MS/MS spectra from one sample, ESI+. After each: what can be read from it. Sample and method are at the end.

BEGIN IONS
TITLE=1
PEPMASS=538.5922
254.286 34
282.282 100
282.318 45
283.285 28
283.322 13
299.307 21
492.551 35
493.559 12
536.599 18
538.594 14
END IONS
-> Ion formula probably C36H76NO+. Observed at 6.8 min.

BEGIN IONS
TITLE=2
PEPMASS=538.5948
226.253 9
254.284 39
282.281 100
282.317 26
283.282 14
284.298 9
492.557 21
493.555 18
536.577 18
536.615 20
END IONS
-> Ion formula probably C36H76NO+. Observed at 6.9 min.

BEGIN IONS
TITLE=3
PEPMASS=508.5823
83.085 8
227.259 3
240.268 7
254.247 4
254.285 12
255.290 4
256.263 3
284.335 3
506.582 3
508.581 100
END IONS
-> Tentative formulas, best first: C35H74N+ 0.39. Low-mass fragments fit 83.085 C6H11+. Observed at 6.9 min.

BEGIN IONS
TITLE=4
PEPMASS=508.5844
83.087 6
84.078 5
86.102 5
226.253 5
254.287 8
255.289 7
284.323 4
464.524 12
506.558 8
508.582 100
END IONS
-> Low-mass fragments fit 83.087 C6H11+. Observed at 6.9 min.

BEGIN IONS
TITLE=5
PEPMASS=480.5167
81.069 2 C6H9+
85.102 2 C6H13+
88.076 10 C4H10NO+
102.092 8 C5H12NO+
116.108 3 C6H14NO+
228.234 13 C14H30NO+
256.267 20
257.269 3
284.297 3 C18H38NO+
480.517 100 precursor
END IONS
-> Composition C32H66NO+; not identified further. Likely class: Fatty Acyls. Estimated probability 0.99. Observed at 6.9 min.

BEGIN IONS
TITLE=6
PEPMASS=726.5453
79.054 33 C6H7+
81.070 62 C6H9+
83.086 54 C6H11+
93.070 45 C7H9+
95.086 64 C7H11+
97.101 36 C7H13+
327.079 40
339.291 100 C21H39O3+
367.321 33 C23H43O3+
495.268 40
END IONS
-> Tentatively the lipid PE 36:2 (C41H78NO8P, [M+H-H2O]+). Estimated probability 0.52. Observed at 6.9 min.

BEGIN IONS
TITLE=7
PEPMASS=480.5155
83.084 2 C6H11+
88.077 6 C4H10NO+
102.092 8 C5H12NO+
228.234 9 C14H30NO+
229.237 2
256.265 18 C16H34NO+
257.269 2
284.294 2 C18H38NO+
478.495 2
480.516 100 precursor
END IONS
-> Ion C32H66NO+, likely [M+H]+ of C32H65NO; structure open. Likely class: Fatty Acyls. Estimated probability 0.96. Observed at 7.0 min.
Ranked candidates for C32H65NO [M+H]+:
N-hexadecylhexadecanamide, CCCCCCCCCCCCCCCCNC(=O)CCCCCCCCCCCCCCC, p=0.30
N-octadecyltetradecanamide, CCCCCCCCCCCCCCCCCCNC(=O)CCCCCCCCCCCCC, p=0.29
N-tetradecyloctadecanamide, CCCCCCCCCCCCCCCCCC(=O)NCCCCCCCCCCCCCC, p=0.03
not listed, p=0.38

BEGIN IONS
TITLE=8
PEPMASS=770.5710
79.055 12 C6H7+
81.071 20 C6H9+
83.085 18 C6H11+
86.096 23 C5H12N+
95.085 32 C7H11+
125.001 14
184.075 100
629.551 19 C41H73O4+
631.568 15 C41H75O4+
633.584 13 C41H77O4+
END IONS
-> Ion formula probably C43H81NO8P+. Likely class: Glycerophospholipids. Estimated probability 0.82. Observed at 7.0 min.

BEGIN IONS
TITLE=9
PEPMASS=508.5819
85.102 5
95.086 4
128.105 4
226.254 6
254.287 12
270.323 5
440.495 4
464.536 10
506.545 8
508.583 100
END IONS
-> Low-mass fragments fit 85.102 C6H13+. Observed at 7.0 min.

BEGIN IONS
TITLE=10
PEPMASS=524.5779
226.252 7 C15H32N+
240.269 6 C16H34N+
254.286 74 C17H36N+
255.287 6
268.302 14 C18H38N+
282.316 38 C19H40N+
436.490 8 C30H62N+ loss of C5H12O
492.551 20 C34H70N+ loss of CH4O
521.591 7
522.600 100
END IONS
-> Composition C35H74NO+; not identified further. Estimated probability 0.95. Observed at 7.0 min.

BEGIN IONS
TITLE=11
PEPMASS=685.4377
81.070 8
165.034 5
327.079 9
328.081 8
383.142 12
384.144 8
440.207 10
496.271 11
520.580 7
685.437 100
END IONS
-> [M+Na]+ of C42H63O4P, probably Tris(2,4-di-tert-butylphenyl)phosphate, CC(C)(C)c1ccc(OP(=O)(Oc2ccc(C(C)(C)C)cc2C(C)(C)C)Oc2ccc(C(C)(C)C)cc2C(C)(C)C)c(C(C)(C)C)c1. Likely class: Organic phosphoric acids and derivatives. This ion alone may not settle the call. Estimated probability 0.77. Observed at 7.0 min.

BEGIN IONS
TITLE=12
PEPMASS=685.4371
147.116 9
182.059 9
327.079 15
328.082 12
383.139 8
440.205 8
496.273 8
497.275 14 C28H43NaO4P+
520.578 11
685.436 100 precursor
END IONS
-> Tentatively Tris(2,4-di-tert-butylphenyl)phosphate, CC(C)(C)c1ccc(OP(=O)(Oc2ccc(C(C)(C)C)cc2C(C)(C)C)Oc2ccc(C(C)(C)C)cc2C(C)(C)C)c(C(C)(C)C)c1 or a related isomer (C42H63O4P, [M+Na]+). This ion alone may not settle the call. Estimated probability 0.50. Observed at 7.0 min.

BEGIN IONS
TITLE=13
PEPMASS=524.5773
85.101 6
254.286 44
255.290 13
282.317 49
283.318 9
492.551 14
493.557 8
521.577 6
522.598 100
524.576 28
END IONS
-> Composition C35H74NO+; not identified further. Observed at 7.0 min.

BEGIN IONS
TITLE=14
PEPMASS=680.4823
251.047 23
327.079 100
383.140 71 C22H24O4P+
384.149 18
439.204 82 C26H32O4P+
440.208 22
495.267 78 C30H40O4P+
496.272 25
551.329 53 C34H48O4P+
607.390 28 C38H56O4P+ loss of C4H11N
END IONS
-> [M+NH4]+ of C42H63O4P, probably Tris(2,4-di-tert-butylphenyl)phosphate, CC(C)(C)c1ccc(OP(=O)(Oc2ccc(C(C)(C)C)cc2C(C)(C)C)Oc2ccc(C(C)(C)C)cc2C(C)(C)C)c(C(C)(C)C)c1. Likely class: Organic phosphoric acids and derivatives. Estimated probability 0.70. Observed at 7.0 min.
Ranked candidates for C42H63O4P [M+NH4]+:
Tris(2,4-di-tert-butylphenyl)phosphate, CC(C)(C)c1ccc(OP(=O)(Oc2ccc(C(C)(C)C)cc2C(C)(C)C)Oc2ccc(C(C)(C)C)cc2C(C)(C)C)c(C(C)(C)C)c1, p=0.70
not listed, p=0.30

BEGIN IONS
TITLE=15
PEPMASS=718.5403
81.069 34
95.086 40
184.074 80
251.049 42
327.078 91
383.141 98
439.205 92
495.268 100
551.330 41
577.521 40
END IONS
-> Ion formula probably C39H77NO8P+. A better scan would help confirm this. Observed at 7.0 min.

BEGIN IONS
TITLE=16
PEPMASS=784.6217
81.070 13 C6H9+
83.086 11 C6H11+
86.097 23 C5H12N+
93.069 7 C7H9+
95.086 17 C7H11+
123.056 17
124.088 24
125.000 18
125.083 6
184.074 100
END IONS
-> Ion formula probably C45H87NO7P+. Estimated probability 0.58. Observed at 7.0 min.

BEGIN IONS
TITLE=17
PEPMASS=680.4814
251.046 41 C12H12O4P+
327.080 56
383.141 65 C22H24O4P+
439.205 100 C26H32O4P+
440.213 29
495.266 64 C30H40O4P+
496.270 29
551.329 56 C34H48O4P+
607.392 34 C38H56O4P+ loss of C4H11N
663.456 41 C42H64O4P+ loss of NH3
END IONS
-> [M+NH4]+ of C42H63O4P, probably Tris(2,4-di-tert-butylphenyl)phosphate, CC(C)(C)c1ccc(OP(=O)(Oc2ccc(C(C)(C)C)cc2C(C)(C)C)Oc2ccc(C(C)(C)C)cc2C(C)(C)C)c(C(C)(C)C)c1. Likely class: Organic phosphoric acids and derivatives. Estimated probability 0.76. Observed at 7.1 min.
Ranked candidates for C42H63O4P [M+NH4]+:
Tris(2,4-di-tert-butylphenyl)phosphate, CC(C)(C)c1ccc(OP(=O)(Oc2ccc(C(C)(C)C)cc2C(C)(C)C)Oc2ccc(C(C)(C)C)cc2C(C)(C)C)c(C(C)(C)C)c1, p=0.76
not listed, p=0.24

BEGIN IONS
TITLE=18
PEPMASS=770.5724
81.070 39 C6H9+
83.086 25 C6H11+
86.097 24 C5H12N+
93.071 23 C7H9+
95.086 27 C7H11+
109.101 17 C8H13+
184.074 100
627.535 20 C41H71O4+
629.549 29 C41H73O4+
631.567 25 C41H75O4+
END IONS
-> Ion formula probably C43H81NO8P+. Likely class: Glycerophospholipids. Estimated probability 0.88. Observed at 7.1 min.

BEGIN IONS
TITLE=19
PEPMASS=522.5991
85.102 5 C6H13+
226.256 4 C15H32N+
240.269 5 C16H34N+
254.285 25 C17H36N+
268.300 5 C18H38N+
282.317 16 C19H40N+
283.321 5
436.490 3 C30H62N+ loss of C6H14
492.551 7 C34H70N+ loss of C2H6
522.599 100 precursor
END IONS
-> Ion formula probably C36H76N+. Likely class: Organonitrogen compounds. Estimated probability 0.83. Observed at 7.1 min.

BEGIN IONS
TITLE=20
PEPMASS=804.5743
81.070 23 C6H9+
83.085 18 C6H11+
86.096 21 C5H12N+
95.086 31 C7H11+
102.056 31 C4H8NO2+
125.001 17
184.074 100
603.536 20 C39H71O4+
605.551 39 C39H73O4+
606.554 18
END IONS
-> Ion formula probably C43H83NO10P+. Estimated probability 0.54. Observed at 7.2 min.
Ranked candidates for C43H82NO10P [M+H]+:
CCCCCCCCC=CCCCCCCCC(=O)OC(COC(=O)CCCCCCCCCCCCCCCCC)COP(=O)(O)OCCNCC(=O)O, p=0.15
not listed, p=0.85

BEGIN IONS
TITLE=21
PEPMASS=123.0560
80.049 56 C5H6N+ loss of HNCO
95.064 7
96.042 12
102.093 3
106.034 9
123.056 100 precursor
END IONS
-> [M+H]+ of C6H6N2O, probably Nicotinamide, NC(=O)c1cccnc1. Likely class: Pyridines and derivatives. A better scan would help confirm this. Estimated probability 0.89. Observed at 7.2 min.
Ranked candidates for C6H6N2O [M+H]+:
Nicotinamide, NC(=O)c1cccnc1, p=0.89
not listed, p=0.11

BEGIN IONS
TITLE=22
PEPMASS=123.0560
78.031 9
79.053 9
80.050 100 C5H6N+ loss of HNCO
82.066 13
83.061 37
96.047 26
105.045 9 C6H5N2+ loss of H2O
107.057 7
107.072 10
123.057 78 precursor
END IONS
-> [M+H]+ of C6H6N2O, probably Nicotinamide, NC(=O)c1cccnc1. Likely class: Pyridines and derivatives. Estimated probability 0.87. Observed at 7.2 min.
Ranked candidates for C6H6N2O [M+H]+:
Nicotinamide, NC(=O)c1cccnc1, p=0.87
Isonicotinamide, NC(=O)c1ccncc1, p=0.06
not listed, p=0.07

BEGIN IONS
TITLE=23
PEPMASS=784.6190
81.070 20 C6H9+
83.086 18 C6H11+
86.096 24 C5H12N+
93.071 13 C7H9+
95.086 18 C7H11+
97.101 8 C7H13+
109.102 11 C8H13+
125.000 21
184.075 100
393.340 11
END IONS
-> Ion formula probably C45H87NO7P+. A better scan would help confirm this. Estimated probability 0.77. Observed at 7.2 min.

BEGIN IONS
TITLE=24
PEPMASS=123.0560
80.049 37 C5H6N+ loss of HNCO
81.067 12
83.060 32
96.081 10
123.056 100 precursor
END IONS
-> Ion formula probably C6H7N2O+. Estimated probability 0.54. Observed at 7.3 min.
Ranked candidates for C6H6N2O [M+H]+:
Isonicotinamide, NC(=O)c1ccncc1, p=0.41
Nicotinamide, NC(=O)c1cccnc1, p=0.08
not listed, p=0.51

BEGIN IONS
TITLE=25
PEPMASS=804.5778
81.070 19 C6H9+
86.097 19 C5H12N+
95.087 30 C7H11+
102.055 33 C4H8NO2+
109.103 13 C8H13+
125.001 16
184.075 100
603.541 14 C39H71O4+
605.555 30 C39H73O4+
606.555 12
END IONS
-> Ion formula probably C43H83NO10P+. Estimated probability 0.54. Observed at 7.3 min.
Ranked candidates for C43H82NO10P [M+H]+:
CCCCCCCCC=CCCCCCCCC(=O)OC(COC(=O)CCCCCCCCCCCCCCCCC)COP(=O)(O)OCCNCC(=O)O, p=0.15
not listed, p=0.85

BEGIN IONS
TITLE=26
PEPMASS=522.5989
198.230 3
226.257 3
254.286 13 C17H36N+
268.300 2 C18H38N+
270.318 3 C18H40N+
282.318 8 C19H40N+
283.321 2
478.541 2
492.558 4
522.599 100 precursor
END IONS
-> Ion formula probably C36H76N+. Estimated probability 0.83. Observed at 7.3 min.

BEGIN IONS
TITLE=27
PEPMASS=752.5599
79.054 59 C6H7+
81.070 100 C6H9+
93.069 40
95.086 60 C7H11+
105.069 25
107.086 27 C8H11+
109.101 37
184.073 48
266.287 24 C18H36N+
361.273 27
END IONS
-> Probably PE O-36:2, C41H80NO7P, as [M+Na]+. This ion alone may not settle the call. Estimated probability 0.75. Observed at 7.3 min.

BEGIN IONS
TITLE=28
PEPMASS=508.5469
83.086 2 C6H11+
85.102 3 C6H13+
88.076 12 C4H10NO+
102.092 8 C5H12NO+
254.286 4 C17H36N+
256.265 21 C16H34NO+
257.269 3
284.294 15 C18H38NO+
285.300 2
508.546 100 precursor
END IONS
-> Tentatively N-octadecylhexadecanamide, CCCCCCCCCCCCCCCCCCNC(=O)CCCCCCCCCCCCCCC or a related isomer (C34H69NO, [M+H]+). Likely class: Fatty Acyls. Estimated probability 0.50. Observed at 7.4 min.
Ranked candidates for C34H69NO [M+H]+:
N-octadecylhexadecanamide, CCCCCCCCCCCCCCCCCCNC(=O)CCCCCCCCCCCCCCC, p=0.50
N-hexadecyloctadecanamide, CCCCCCCCCCCCCCCCCC(=O)NCCCCCCCCCCCCCCCC, p=0.10
not listed, p=0.40

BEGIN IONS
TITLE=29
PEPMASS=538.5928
227.262 25
254.286 87 C17H36N+
268.300 36 C18H38N+
282.282 88
282.316 100 C19H40N+
482.532 73 C32H68NO+ loss of C4H8
492.550 65 C34H70N+ loss of C2H6O
493.556 29
536.615 83
538.590 44 precursor
END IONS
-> Ion formula probably C36H76NO+. A better scan would help confirm this. Estimated probability 0.69. Observed at 7.4 min.

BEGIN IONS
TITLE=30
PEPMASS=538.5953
254.285 78 C17H36N+
255.289 35
282.283 66
282.316 100 C19H40N+
482.532 66 C32H68NO+ loss of C4H8
492.549 71 C34H70N+ loss of C2H6O
493.555 31
536.584 33
536.608 33
538.591 21 precursor
END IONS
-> Ion formula probably C36H76NO+. A better scan would help confirm this. Estimated probability 0.60. Observed at 7.4 min.

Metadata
Listed for the study as a whole: Mus musculus, Trypanosoma cruzi
Instrument: maXis
Project: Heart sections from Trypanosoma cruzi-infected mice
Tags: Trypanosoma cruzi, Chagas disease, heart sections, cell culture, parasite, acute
